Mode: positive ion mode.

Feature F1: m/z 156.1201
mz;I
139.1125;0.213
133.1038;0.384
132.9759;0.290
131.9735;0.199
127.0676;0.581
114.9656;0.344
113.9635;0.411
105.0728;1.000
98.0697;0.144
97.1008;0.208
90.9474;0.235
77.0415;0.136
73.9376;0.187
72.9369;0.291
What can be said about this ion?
No confident formula. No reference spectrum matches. It comes off at 10.6 min.

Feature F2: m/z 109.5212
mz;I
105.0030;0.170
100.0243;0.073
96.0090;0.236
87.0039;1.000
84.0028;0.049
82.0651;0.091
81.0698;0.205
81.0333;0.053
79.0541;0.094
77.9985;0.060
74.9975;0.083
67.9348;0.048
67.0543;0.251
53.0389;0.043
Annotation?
No confident formula. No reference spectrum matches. It comes off at 10.6 min.

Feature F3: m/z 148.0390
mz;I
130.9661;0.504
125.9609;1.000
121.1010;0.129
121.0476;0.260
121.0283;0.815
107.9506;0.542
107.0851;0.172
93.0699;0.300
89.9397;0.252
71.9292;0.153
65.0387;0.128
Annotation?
Neutral losses: HCN to 121.0283. The ion is C8H6NO2+. Much of the strong signal is not assigned to this ion. It comes off at 10.6 min.

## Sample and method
Source: Homo sapiens
Method: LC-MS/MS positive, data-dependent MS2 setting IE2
Material: plasma
Data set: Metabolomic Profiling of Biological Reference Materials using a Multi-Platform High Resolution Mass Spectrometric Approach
